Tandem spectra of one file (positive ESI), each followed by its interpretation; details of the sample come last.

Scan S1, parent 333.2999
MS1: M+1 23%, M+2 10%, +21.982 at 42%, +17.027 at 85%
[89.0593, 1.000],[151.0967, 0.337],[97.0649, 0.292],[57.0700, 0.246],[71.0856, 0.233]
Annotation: Tentatively 2-[2-(2-tridecoxyethoxy)ethoxy]ethanol, CCCCCCCCCCCCCOCCOCCOCCO or a related isomer (C19H40O4, [M+H]+). Likely class: Organooxygen compounds. Elutes at 235 s. Energy setting: 30.
Structure candidates for C19H40O4 [M+H]+, most likely first: 0.61 2-[2-(2-tridecoxyethoxy)ethoxy]ethanol, CCCCCCCCCCCCCOCCOCCOCCO; 0.39 none of these
Assigned peaks: 151.0967 = C6H15O4+ (C13H26 lost); 97.0649 = C6H9O+; 71.0856 = C5H11+; 57.0700 = C4H9+

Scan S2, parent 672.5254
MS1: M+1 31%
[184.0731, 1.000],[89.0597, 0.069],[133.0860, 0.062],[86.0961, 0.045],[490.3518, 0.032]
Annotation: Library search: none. No confident formula. Small ions: 133.0860 C6H13O3+, 89.0597 C4H9O2+. Elutes at 235 s. Energy setting: 30.

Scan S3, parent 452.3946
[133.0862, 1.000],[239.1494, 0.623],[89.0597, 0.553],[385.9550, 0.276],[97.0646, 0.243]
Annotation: Ion C24H54NO6+, likely [M+NH4]+ of C24H50O6; structure open. The spectrum may be mixed. Elutes at 235 s. Energy setting: 30.
Structure candidates for C24H50O6 [M+NH4]+, most likely first: 0.26 CCCCCCCCCCCCCCOCCOCCOCCOCCOCCO; 0.74 none of these
Assigned peaks: 239.1494 = C10H23O6+; 97.0646 = C6H9O+

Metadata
Sample origin: Caenorhabditis elegans
MS platform: Thermo Orbitrap ID-X Tribrid
Study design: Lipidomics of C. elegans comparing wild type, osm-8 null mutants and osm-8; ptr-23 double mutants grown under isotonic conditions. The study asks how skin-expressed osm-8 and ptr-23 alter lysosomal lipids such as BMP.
Method: positive mode lipidomics, C18
Medium: NGM plates with OP50, 51 mM NaCl
Genotype: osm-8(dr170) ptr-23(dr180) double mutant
Time: day 1 adult
Material: whole worms (day 1 adults)
Title: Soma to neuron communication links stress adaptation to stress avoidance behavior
